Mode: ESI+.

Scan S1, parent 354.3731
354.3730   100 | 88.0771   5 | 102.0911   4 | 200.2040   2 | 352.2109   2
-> Composition C23H48NO+; not identified further. A better scan would help confirm this. It comes off at 604 s.

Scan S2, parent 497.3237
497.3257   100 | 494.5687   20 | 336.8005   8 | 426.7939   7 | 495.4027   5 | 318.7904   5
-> Composition C29H46NaO5+; not identified further. This ion alone may not settle the call. It comes off at 582 s.

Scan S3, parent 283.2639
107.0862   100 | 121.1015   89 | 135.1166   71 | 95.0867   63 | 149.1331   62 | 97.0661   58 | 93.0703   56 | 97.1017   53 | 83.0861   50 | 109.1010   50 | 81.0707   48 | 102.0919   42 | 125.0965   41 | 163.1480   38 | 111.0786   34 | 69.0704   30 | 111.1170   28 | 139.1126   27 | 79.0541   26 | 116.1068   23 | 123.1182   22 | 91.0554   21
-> Ion C18H35O2+, likely [M+H]+ of C18H34O2; structure open. Confidence 0.84. It comes off at 514 s.
Annotated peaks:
m/z 69.0704 C5H9+
m/z 79.0541 C6H7+
m/z 81.0707 C6H9+
m/z 83.0861 C6H11+
m/z 93.0703 C7H9+
m/z 97.1017 C7H13+
m/z 107.0862 C8H11+
m/z 109.1010 C8H13+
m/z 111.1170 C8H15+
m/z 121.1015 C9H13+
m/z 125.0965 C8H13O+
m/z 135.1166 C10H15+
m/z 139.1126 C9H15O+
m/z 149.1331 C11H17+

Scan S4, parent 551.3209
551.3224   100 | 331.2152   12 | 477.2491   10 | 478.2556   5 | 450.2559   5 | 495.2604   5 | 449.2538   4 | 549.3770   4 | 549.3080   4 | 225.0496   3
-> Tentative composition C28H48NaO9+. This ion alone may not settle the call. It comes off at 507 s.

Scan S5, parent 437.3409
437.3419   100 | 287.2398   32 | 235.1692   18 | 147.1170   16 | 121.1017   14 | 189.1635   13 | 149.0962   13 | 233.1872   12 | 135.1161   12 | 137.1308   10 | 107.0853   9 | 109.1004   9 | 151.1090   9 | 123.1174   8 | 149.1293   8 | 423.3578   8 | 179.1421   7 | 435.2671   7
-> Tentative composition C30H45O2+. Confidence 0.84. It comes off at 537 s.
Annotated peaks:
m/z 107.0853 C8H11+
m/z 109.1004 C8H13+
m/z 121.1017 C9H13+
m/z 123.1174 C9H15+
m/z 135.1161 C10H15+
m/z 147.1170 C11H15+
m/z 149.0962 C10H13O+
m/z 179.1421 C12H19O+
m/z 189.1635 C14H21+
m/z 235.1692 C15H23O2+
m/z 437.3419 C30H45O2+ (precursor)

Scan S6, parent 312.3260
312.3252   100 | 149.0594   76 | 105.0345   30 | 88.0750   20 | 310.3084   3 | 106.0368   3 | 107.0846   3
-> Composition C20H42NO+; not identified further. A better scan would help confirm this. It comes off at 534 s.

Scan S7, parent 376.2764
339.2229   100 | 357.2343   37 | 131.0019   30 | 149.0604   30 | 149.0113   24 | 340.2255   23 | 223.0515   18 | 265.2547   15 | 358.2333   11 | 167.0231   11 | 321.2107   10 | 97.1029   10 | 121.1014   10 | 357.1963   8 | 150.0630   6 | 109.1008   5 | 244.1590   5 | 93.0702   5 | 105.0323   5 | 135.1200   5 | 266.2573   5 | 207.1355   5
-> By mass alone: 121.1014 C9H13+, 109.1008 C8H13+. Formula: undetermined. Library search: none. It comes off at 489 s.

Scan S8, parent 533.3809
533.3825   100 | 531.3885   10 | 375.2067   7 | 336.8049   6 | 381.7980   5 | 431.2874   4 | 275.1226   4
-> Tentative composition C30H54NaO6+. This ion alone may not settle the call. It comes off at 570 s.

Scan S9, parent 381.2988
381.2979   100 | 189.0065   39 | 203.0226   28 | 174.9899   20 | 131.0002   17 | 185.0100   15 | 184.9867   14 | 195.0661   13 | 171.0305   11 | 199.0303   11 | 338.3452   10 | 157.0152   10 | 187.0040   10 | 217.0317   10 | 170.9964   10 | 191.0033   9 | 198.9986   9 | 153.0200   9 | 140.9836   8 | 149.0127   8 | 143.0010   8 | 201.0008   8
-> Tentative composition C21H42NaO4+. This ion alone may not settle the call. Much of the strong signal is not assigned to this ion. It comes off at 512 s.

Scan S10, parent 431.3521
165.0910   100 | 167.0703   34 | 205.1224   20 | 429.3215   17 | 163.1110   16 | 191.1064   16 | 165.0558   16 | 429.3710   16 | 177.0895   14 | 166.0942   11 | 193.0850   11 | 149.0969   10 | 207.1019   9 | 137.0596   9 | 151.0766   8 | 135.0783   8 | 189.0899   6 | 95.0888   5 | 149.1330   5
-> Tentative composition C28H47O3+. A better scan would help confirm this. Confidence 0.68. It comes off at 603 s.
Annotated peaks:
m/z 137.0596 C8H9O2+
m/z 149.0969 C10H13O+
m/z 149.1330 C11H17+
m/z 163.1110 C11H15O+
m/z 165.0910 C10H13O2+
m/z 167.0703 C9H11O3+
m/z 189.0899 C12H13O2+
m/z 191.1064 C12H15O2+
m/z 193.0850 C11H13O3+
m/z 205.1224 C13H17O2+
m/z 207.1019 C12H15O3+
Structure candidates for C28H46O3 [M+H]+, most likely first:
CC1=C(C)C2=C(CCC(C)(CCCC(C)CCCC(C)CCCC(C)C)O2)C(=O)C1=O 0.07
CC(=CCC1=C(O)C(C)=C(C)C(=O)C1=O)CCCC(C)CCCC(C)CCCC(C)C 0.04
Cc1c(O)cc2c(c1C)OC(C)(CCCC(C)CCCC(C)CCCC(C)C)CC2=O 0.03
none of these 0.86

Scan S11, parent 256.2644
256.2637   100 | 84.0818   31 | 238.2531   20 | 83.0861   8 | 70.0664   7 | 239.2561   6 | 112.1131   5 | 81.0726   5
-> Ion C16H34NO+, likely [M+H]+ of C16H33NO; structure open. A better scan would help confirm this. Confidence 0.78. It comes off at 521 s.
Annotated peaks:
m/z 83.0861 C6H11+
m/z 84.0818 C5H10N+
m/z 112.1131 C7H14N+
m/z 238.2531 C16H32N+ loss of H2O
m/z 256.2637 C16H34NO+ (precursor)

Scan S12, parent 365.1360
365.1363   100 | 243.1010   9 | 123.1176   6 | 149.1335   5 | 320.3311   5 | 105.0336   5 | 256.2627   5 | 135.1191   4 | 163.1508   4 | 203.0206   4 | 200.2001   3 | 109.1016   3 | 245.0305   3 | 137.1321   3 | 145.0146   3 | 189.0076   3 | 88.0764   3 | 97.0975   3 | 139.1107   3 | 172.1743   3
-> Tentative composition C20H22NaO5+. It comes off at 588 s.

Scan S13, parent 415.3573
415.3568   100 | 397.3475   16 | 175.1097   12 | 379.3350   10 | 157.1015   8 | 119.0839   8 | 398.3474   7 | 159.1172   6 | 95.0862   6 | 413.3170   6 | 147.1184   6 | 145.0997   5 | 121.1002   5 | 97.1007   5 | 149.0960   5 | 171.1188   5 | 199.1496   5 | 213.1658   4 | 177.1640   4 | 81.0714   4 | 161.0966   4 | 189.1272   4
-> Ion C28H47O2+, likely [M+H]+ of C28H46O2; structure open. Likely class: Steroids and steroid derivatives. A better scan would help confirm this. Confidence 0.78. It comes off at 551 s.
Annotated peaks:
m/z 95.0862 C7H11+
m/z 97.1007 C7H13+
m/z 121.1002 C9H13+
m/z 149.0960 C10H13O+
m/z 157.1015 C12H13+
m/z 159.1172 C12H15+
m/z 161.0966 C11H13O+
m/z 177.1640 C13H21+
m/z 189.1272 C13H17O+
m/z 379.3350 C28H43+ loss of 2 H2O
m/z 397.3475 C28H45O+ loss of H2O
m/z 415.3568 C28H47O2+ (precursor)
Structure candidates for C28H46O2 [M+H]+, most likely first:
7-Ketocampesterol, CC(C)C(C)CCC(C)C1CCC2C3C(=O)C=C4CC(O)CCC4(C)C3CCC12C 0.16
CCC(CCCC1CCC2C3C(=O)C=C4CC(O)CCC4(C)C3CCC12C)C(C)C 0.09
CC(CCCC(C)(C)C)C1CCC2C3C(=O)C=C4CC(O)CCC4(C)C3CCC12C 0.06
none of these 0.69

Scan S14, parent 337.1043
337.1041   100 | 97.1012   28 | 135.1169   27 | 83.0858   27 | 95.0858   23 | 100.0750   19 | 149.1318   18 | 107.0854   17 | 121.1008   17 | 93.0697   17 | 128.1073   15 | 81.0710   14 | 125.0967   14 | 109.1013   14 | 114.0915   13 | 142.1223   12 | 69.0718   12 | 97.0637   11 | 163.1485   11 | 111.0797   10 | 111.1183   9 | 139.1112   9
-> By mass alone: 149.1318 C11H17+, 135.1169 C10H15+, 128.1073 C7H14NO+, 125.0967 C8H13O+, 121.1008 C9H13+, 114.0915 C6H12NO+, 109.1013 C8H13+, 107.0854 C8H11+, 97.1012 C7H13+, 95.0858 C7H11+, 93.0697 C7H9+, 83.0858 C6H11+. Candidate ion formulas, none certain: C16H21N2O2S2+, score 0.10. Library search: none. It comes off at 554 s.

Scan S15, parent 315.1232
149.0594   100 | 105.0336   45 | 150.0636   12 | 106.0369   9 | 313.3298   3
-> [M+H]+ of C18H18O5; probably Diethylene glycol dibenzoate, O=C(OCCOCCOC(=O)c1ccccc1)c1ccccc1 or a near isomer. Confidence 0.89. It comes off at 587 s.
Annotated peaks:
m/z 105.0336 C7H5O+
m/z 149.0594 C9H9O2+
Structure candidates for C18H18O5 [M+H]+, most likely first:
Diethylene glycol dibenzoate, O=C(OCCOCCOC(=O)c1ccccc1)c1ccccc1 0.42
none of these 0.58

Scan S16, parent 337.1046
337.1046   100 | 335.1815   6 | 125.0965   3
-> Tentative composition C18H18NaO5+. A better scan would help confirm this. It comes off at 580 s.

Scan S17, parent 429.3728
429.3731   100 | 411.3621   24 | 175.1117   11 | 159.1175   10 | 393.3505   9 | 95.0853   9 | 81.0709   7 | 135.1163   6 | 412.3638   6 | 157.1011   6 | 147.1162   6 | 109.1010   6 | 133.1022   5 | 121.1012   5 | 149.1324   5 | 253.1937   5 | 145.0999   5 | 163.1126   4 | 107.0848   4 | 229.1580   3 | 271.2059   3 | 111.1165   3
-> [M+H]+ of C29H48O2; a weak lead is CCC(CCC(C)C1CCC2C3C(=O)C=C4CC(O)CCC4(C)C3CCC12C)C(C)C or something close to it. Likely class: Steroids and steroid derivatives. Confidence 0.51. It comes off at 565 s.
Annotated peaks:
m/z 95.0853 C7H11+
m/z 107.0848 C8H11+
m/z 109.1010 C8H13+
m/z 111.1165 C8H15+
m/z 121.1012 C9H13+
m/z 133.1022 C10H13+
m/z 135.1163 C10H15+
m/z 147.1162 C11H15+
m/z 149.1324 C11H17+
m/z 157.1011 C12H13+
m/z 159.1175 C12H15+
m/z 163.1126 C11H15O+
m/z 175.1117 C12H15O+
m/z 229.1580 C16H21O+
m/z 271.2059 C19H27O+
m/z 393.3505 C29H45+ loss of 2 H2O
m/z 411.3621 C29H47O+ loss of H2O
m/z 429.3731 C29H49O2+ (precursor)
Structure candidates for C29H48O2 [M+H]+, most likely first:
CCC(CCC(C)C1CCC2C3C(=O)C=C4CC(O)CCC4(C)C3CCC12C)C(C)C 0.24
6alpha-hydroxystigmast-4-en-3-one, CCC(CCC(C)C1CCC2C3CC(O)C4=CC(=O)CCC4(C)C3CCC12C)C(C)C 0.10
CCC(CCC(C)C1CCC2C3C(C=O)=C4CC(O)CCC4(C)C3CCC12C)C(C)C 0.05
none of these 0.61

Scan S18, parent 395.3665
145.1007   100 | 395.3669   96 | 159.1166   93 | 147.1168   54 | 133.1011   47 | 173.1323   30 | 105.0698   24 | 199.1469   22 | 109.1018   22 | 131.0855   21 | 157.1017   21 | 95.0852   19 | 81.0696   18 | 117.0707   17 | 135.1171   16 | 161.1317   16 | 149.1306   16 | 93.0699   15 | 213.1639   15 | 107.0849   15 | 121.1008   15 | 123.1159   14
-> Tentative composition C29H47+. Likely class: Steroids and steroid derivatives. Confidence 0.88. It comes off at 555 s.
Annotated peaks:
m/z 81.0696 C6H9+
m/z 93.0699 C7H9+
m/z 95.0852 C7H11+
m/z 105.0698 C8H9+
m/z 107.0849 C8H11+
m/z 109.1018 C8H13+
m/z 117.0707 C9H9+
m/z 121.1008 C9H13+
m/z 123.1159 C9H15+
m/z 131.0855 C10H11+
m/z 133.1011 C10H13+
m/z 135.1171 C10H15+
m/z 145.1007 C11H13+
m/z 147.1168 C11H15+
m/z 157.1017 C12H13+
m/z 159.1166 C12H15+
m/z 161.1317 C12H17+
m/z 173.1323 C13H17+
m/z 199.1469 C15H19+
m/z 213.1639 C16H21+
m/z 395.3669 C29H47+ (precursor)
Structure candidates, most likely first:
Ikshusterol, CCC(CCC(C)C1CCC2C3C(O)C=C4CC(O)CCC4(C)C3CCC12C)C(C)C as [M+H-2H2O]+ 0.19
Stigmast-4-ene-3,6-diol, CCC(CCC(C)C1CCC2C3CC(O)C4=CC(O)CCC4(C)C3CCC12C)C(C)C as [M+H-2H2O]+ 0.04
CCC(CCC(C)C1CCC2C3C=CC4=CC=CCC4(C)C3CCC12C)C(C)C as [M+H]+ 0.04
none of these 0.73

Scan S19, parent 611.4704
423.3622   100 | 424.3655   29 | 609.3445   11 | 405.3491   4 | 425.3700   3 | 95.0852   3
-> Ion C39H63O5+, likely [M+H]+ of C39H62O5; structure open. A better scan would help confirm this. Confidence 0.74. It comes off at 581 s.
Annotated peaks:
m/z 423.3622 C30H47O+

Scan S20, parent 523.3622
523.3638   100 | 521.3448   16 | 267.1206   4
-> Tentative composition C28H52NaO7+. A better scan would help confirm this. It comes off at 517 s.

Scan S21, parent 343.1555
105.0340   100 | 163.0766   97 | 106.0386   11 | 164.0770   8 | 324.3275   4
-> Composition C20H23O5+; not identified further. A better scan would help confirm this. It comes off at 509 s.

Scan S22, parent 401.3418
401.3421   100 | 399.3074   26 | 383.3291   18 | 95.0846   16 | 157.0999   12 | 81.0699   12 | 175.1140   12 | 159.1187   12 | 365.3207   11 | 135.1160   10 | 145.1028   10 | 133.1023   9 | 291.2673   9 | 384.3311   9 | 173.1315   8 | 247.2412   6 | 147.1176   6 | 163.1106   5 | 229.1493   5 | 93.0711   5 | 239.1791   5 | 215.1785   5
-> Composition C27H45O2+; not identified further. A better scan would help confirm this. It comes off at 536 s.

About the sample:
Organism: Homo sapiens
Mass spectrometer: maXis
Preparation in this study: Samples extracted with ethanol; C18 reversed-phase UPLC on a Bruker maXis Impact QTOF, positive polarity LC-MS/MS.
Method: C18 RP-UPLC maXis Impact positive mode
Material: feces
Clinical group: healthy late preterm infant
